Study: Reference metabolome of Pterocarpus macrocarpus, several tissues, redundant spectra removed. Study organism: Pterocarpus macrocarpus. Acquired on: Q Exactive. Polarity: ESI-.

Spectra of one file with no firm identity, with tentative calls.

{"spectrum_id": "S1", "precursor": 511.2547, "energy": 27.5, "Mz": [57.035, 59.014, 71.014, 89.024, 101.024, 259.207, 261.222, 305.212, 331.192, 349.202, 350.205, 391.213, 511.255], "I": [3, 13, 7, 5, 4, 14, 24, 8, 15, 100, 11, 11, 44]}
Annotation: C26H39O10-; most likely C26H40O10 as [M-H]-. No structure assigned.

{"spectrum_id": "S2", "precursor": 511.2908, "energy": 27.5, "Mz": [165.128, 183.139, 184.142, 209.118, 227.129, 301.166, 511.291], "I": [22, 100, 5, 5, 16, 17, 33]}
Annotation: Tentative composition C27H43O9-.
Annotated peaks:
- 511.291 precursor
- 301.166 C15H25O6-
- 227.129 C12H19O4-
- 209.118 C12H17O3-
- 183.139 C11H19O2-
- 165.128 C11H17O-

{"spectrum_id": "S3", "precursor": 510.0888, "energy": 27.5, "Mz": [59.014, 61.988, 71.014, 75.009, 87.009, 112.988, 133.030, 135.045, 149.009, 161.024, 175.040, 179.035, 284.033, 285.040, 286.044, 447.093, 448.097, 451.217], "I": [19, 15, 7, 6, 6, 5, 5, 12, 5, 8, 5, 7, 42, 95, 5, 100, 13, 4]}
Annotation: Low-mass fragments fit 87.009 C3H3O3-, 75.009 C2H3O3-, 71.014 C3H3O2-, 59.014 C2H3O2-.

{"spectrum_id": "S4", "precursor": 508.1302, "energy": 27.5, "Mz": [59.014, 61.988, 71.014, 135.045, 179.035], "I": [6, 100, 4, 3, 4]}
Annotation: Formula candidates: C19H26NO15- (score 0.79, explains 83%). Assuming C19H26NO15-: peaks explained: 179.035 C9H7O4-, 59.014 C2H3O2-.

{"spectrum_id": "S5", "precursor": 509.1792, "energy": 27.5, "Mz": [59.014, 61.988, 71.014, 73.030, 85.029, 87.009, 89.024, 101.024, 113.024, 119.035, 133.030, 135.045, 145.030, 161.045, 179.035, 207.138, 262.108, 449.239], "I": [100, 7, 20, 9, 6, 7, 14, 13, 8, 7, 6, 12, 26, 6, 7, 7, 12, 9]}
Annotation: Low-mass fragments fit 113.024 C5H5O3-, 101.024 C4H5O3-, 89.024 C3H5O3-, 87.009 C3H3O3-, 85.029 C4H5O2-, 73.030 C3H5O2-, 71.014 C3H3O2-, 59.014 C2H3O2-.

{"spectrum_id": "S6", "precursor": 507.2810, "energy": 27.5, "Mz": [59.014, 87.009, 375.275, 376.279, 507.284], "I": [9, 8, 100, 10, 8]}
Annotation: Low-mass fragments fit 87.009 C3H3O3-, 59.014 C2H3O2-.

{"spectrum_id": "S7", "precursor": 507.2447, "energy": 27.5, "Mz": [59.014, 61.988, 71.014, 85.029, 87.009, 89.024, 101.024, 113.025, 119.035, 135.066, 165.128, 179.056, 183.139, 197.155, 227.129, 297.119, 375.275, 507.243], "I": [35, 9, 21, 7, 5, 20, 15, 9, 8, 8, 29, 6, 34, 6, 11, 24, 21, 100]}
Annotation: Losses from the precursor: C12H20O10 to 183.139. Low-mass fragments fit 165.128 C11H17O-, 135.066 C5H11O4-, 119.035 C4H7O4-, 113.025 C5H5O3-, 101.024 C4H5O3-, 89.024 C3H5O3-, 87.009 C3H3O3-, 85.029 C4H5O2-, 71.014 C3H3O2-, 59.014 C2H3O2-. Commonly read as 113.025 (hexuronic acid or hexose fragment), 89.024 (lactate), though other structures fit.

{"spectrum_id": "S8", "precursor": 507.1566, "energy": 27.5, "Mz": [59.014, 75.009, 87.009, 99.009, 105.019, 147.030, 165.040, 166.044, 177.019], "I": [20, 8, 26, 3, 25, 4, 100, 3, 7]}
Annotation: Low-mass fragments fit 105.019 C3H5O4-, 87.009 C3H3O3-, 75.009 C2H3O3-, 59.014 C2H3O2-.

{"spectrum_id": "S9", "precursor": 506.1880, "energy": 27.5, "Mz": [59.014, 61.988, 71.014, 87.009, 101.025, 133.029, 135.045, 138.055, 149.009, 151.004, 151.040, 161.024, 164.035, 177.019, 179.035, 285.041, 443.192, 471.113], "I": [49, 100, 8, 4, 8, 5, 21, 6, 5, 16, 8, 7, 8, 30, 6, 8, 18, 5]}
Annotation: Low-mass fragments fit 164.035 C8H6NO3-, 101.025 C4H5O3-, 71.014 C3H3O2-, 59.014 C2H3O2-.

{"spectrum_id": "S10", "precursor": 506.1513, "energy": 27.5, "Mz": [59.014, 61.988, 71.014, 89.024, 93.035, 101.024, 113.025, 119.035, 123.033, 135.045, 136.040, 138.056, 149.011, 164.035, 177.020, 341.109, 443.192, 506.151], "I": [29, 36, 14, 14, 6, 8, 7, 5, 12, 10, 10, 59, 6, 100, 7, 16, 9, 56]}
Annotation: Low-mass fragments fit 164.035 C8H6NO3-, 138.056 C7H8NO2-, 119.035 C4H7O4-, 113.025 C5H5O3-, 101.024 C4H5O3-, 93.035 C6H5O-, 89.024 C3H5O3-, 71.014 C3H3O2-, 59.014 C2H3O2-.

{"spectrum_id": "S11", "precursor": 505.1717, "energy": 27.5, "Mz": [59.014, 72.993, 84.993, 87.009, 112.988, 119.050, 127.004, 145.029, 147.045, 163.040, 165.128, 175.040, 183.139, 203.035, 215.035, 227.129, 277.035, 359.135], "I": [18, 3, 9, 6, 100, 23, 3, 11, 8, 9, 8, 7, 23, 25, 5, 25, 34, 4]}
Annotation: Tentative composition C25H29O11-. Estimated probability 0.80.
Annotated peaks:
- 277.035 C13H9O7-
- 227.129 C12H19O4-
- 215.035 C12H7O4-
- 203.035 C11H7O4-
- 183.139 C11H19O2-
- 175.040 C10H7O3-
- 165.128 C11H17O-
- 163.040 C9H7O3-
- 147.045 C9H7O2-
- 145.029 C9H5O2-
- 119.050 C8H7O-
- 112.988 C4HO4-
- 87.009 C3H3O3-
- 84.993 C3HO3-
- 59.014 C2H3O2-

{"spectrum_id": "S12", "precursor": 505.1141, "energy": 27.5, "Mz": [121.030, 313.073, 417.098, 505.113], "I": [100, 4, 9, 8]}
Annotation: Tentative composition C27H21O10-. Estimated probability 0.66.
Annotated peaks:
- 505.113 precursor
- 417.098 C24H17O7- loss of C3H4O3
- 313.073 C17H13O6-
- 121.030 C7H5O2-

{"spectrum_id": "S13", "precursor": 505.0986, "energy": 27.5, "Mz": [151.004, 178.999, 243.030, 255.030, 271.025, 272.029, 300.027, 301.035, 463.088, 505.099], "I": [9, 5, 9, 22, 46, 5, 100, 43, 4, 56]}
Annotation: [M-H]- of C23H22O13; a weak lead is Quercetin-3-O-glucosyl-6''-acetate, CC(=O)OCC1OC(Oc2c(-c3ccc(O)c(O)c3)oc3cc(O)cc(O)c3c2=O)C(O)C(O)C1O or something close to it. Estimated probability 0.56.
Candidates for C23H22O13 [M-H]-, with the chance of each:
- Quercetin-3-O-glucosyl-6''-acetate, CC(=O)OCC1OC(Oc2c(-c3ccc(O)c(O)c3)oc3cc(O)cc(O)c3c2=O)C(O)C(O)C1O: 56%
- CC(=O)OC1C(Oc2c(-c3ccc(O)c(O)c3)oc3cc(O)cc(O)c3c2=O)OC(CO)C(O)C1O: 7%
- other: 37%
Annotated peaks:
- 505.099 precursor
- 300.027 C15H8O7-•
- 243.030 C13H7O5-

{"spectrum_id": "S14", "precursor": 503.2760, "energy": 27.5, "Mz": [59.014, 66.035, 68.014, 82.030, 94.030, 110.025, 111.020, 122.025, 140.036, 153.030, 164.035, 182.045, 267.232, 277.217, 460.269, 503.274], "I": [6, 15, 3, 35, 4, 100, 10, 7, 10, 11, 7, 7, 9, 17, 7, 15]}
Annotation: Low-mass fragments fit 140.036 C6H6NO3-, 111.020 C4H3N2O2-, 110.025 C5H4NO2-, 82.030 C4H4NO-, 66.035 C4H4N-, 59.014 C2H3O2-.

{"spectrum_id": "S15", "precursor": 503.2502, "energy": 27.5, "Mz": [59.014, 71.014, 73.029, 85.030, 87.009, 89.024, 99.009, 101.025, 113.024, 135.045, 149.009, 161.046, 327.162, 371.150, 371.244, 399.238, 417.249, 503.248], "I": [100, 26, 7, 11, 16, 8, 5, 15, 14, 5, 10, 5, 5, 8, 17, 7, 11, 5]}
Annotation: C24H39O11-; most likely C24H40O11 as [M-H]-. No structure assigned. Estimated probability 0.90.
Annotated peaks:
- 503.248 precursor
- 371.244 C20H35O6-
- 161.046 C6H9O5-
- 149.009 C4H5O6-
- 135.045 C8H7O2-
- 113.024 C5H5O3-
- 101.025 C4H5O3-
- 99.009 C4H3O3-
- 89.024 C3H5O3-
- 87.009 C3H3O3-
- 85.030 C4H5O2-
- 73.029 C3H5O2-
- 71.014 C3H3O2-
- 59.014 C2H3O2-

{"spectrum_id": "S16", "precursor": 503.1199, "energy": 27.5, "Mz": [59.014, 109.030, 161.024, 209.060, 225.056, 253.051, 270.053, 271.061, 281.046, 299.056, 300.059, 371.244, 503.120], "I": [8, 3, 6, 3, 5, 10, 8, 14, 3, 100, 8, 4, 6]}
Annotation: C24H23O12-; most likely C24H24O12 as [M-H]-. No structure assigned.

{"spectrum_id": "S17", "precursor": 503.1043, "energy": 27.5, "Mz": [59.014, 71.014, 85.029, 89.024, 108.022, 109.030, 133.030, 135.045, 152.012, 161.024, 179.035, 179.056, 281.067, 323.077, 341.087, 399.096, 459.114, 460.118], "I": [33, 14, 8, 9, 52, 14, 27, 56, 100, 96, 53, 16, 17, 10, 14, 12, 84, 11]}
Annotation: Tentative composition C20H23O15-. Estimated probability 0.61.
Annotated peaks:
- 399.096 C17H19O11-
- 281.067 C13H13O7-
- 179.056 C6H11O6-
- 179.035 C9H7O4-
- 161.024 C9H5O3-
- 152.012 C7H4O4-•
- 135.045 C8H7O2-
- 133.030 C8H5O2-
- 109.030 C6H5O2-
- 108.022 C6H4O2-•
- 89.024 C3H5O3-
- 85.029 C4H5O2-
- 71.014 C3H3O2-
- 59.014 C2H3O2-

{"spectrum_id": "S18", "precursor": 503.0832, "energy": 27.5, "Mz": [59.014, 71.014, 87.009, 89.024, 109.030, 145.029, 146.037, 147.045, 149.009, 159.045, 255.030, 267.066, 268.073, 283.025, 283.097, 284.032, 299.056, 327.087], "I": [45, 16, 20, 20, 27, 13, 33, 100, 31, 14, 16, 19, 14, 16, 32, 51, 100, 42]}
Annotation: Tentative composition C23H19O13-. Estimated probability 0.83.
Annotated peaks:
- 327.087 C18H15O6-
- 284.032 C15H8O6-•
- 283.097 C17H15O4-
- 159.045 C10H7O2-
- 149.009 C4H5O6-
- 147.045 C9H7O2-
- 146.037 C9H6O2-•
- 145.029 C9H5O2-
- 109.030 C6H5O2-
- 89.024 C3H5O3-
- 87.009 C3H3O3-
- 71.014 C3H3O2-
- 59.014 C2H3O2-

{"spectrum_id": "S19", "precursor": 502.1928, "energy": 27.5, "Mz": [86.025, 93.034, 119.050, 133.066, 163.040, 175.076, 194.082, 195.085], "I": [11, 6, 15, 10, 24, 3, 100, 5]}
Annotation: Tentative composition C22H32NO12-. Estimated probability 0.57.
Annotated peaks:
- 194.082 C10H12NO3-
- 163.040 C9H7O3-
- 133.066 C9H9O-
- 119.050 C8H7O-
- 93.034 C6H5O-
- 86.025 C3H4NO2-

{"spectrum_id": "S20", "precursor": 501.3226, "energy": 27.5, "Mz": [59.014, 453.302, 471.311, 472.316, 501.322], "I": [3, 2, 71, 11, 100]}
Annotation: Ion formula C30H45O6-; adduct and structure open.

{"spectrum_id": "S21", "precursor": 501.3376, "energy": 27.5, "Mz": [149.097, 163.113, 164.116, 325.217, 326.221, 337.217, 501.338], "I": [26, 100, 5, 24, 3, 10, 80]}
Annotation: [M-H]- of C34H46O3; a weak lead is Cc1cc(Cc2cc(C(C)(C)C)cc(Cc3cc(C)cc(C(C)(C)C)c3O)c2O)c(O)c(C(C)(C)C)c1 or something close to it. Estimated probability 0.50.
Candidates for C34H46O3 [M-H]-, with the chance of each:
- Cc1cc(Cc2cc(C(C)(C)C)cc(Cc3cc(C)cc(C(C)(C)C)c3O)c2O)c(O)c(C(C)(C)C)c1: 42%
- Cc1cc(C(C)(C)C)cc(Cc2cc(C(C)(C)C)cc(Cc3cc(C(C)(C)C)cc(C)c3O)c2O)c1O: 29%
- Cc1cc(Cc2ccc(C(C)(C)C)c(Cc3cc(C)cc(C(C)(C)C)c3O)c2O)c(O)c(C(C)(C)C)c1: 4%
- other: 25%
Annotated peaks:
- 501.338 precursor
- 337.217 C23H29O2-
- 325.217 C22H29O2-
- 163.113 C11H15O-
- 149.097 C10H13O-

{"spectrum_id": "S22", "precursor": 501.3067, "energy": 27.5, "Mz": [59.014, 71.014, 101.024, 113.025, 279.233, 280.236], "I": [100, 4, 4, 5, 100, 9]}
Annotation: C26H45O9-; most likely C24H42O7 as [M+CH3COO]-. No structure assigned. Estimated probability 0.74.
Annotated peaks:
- 279.233 C18H31O2-
- 113.025 C5H5O3-
- 71.014 C3H3O2-
- 59.014 C2H3O2-

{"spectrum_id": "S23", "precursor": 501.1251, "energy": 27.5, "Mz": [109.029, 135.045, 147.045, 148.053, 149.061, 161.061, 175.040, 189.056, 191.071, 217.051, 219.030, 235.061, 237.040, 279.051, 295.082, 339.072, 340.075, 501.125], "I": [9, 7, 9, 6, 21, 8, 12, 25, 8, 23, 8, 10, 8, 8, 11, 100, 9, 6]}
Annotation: C21H25O14-; most likely C21H26O14 as [M-H]-. No structure assigned. Estimated probability 1.00.
Annotated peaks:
- 501.125 precursor
- 295.082 C14H15O7-
- 279.051 C13H11O7-
- 237.040 C11H9O6-
- 235.061 C12H11O5-
- 219.030 C11H7O5-
- 217.051 C12H9O4-
- 191.071 C11H11O3-
- 189.056 C11H9O3-
- 175.040 C10H7O3-
- 161.061 C10H9O2-
- 149.061 C9H9O2-
- 147.045 C9H7O2-
- 135.045 C8H7O2-
- 109.029 C6H5O2-

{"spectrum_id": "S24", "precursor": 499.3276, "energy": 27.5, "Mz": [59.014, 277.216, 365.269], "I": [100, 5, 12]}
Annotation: Tentative composition C27H47O8-. Estimated probability 0.66.
Annotated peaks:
- 59.014 C2H3O2-

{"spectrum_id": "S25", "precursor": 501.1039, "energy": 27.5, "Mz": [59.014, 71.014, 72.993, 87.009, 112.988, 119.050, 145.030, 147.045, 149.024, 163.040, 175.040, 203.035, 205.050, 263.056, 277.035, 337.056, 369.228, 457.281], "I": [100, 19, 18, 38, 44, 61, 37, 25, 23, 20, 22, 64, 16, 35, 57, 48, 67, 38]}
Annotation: Tentative composition C24H21O12-. Estimated probability 0.76.
Annotated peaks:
- 277.035 C13H9O7-
- 263.056 C13H11O6-
- 205.050 C11H9O4-
- 203.035 C11H7O4-
- 175.040 C10H7O3-
- 163.040 C9H7O3-
- 149.024 C8H5O3-
- 147.045 C9H7O2-
- 145.030 C9H5O2-
- 119.050 C8H7O-
- 112.988 C4HO4-
- 87.009 C3H3O3-
- 72.993 C2HO3-
- 71.014 C3H3O2-
- 59.014 C2H3O2-
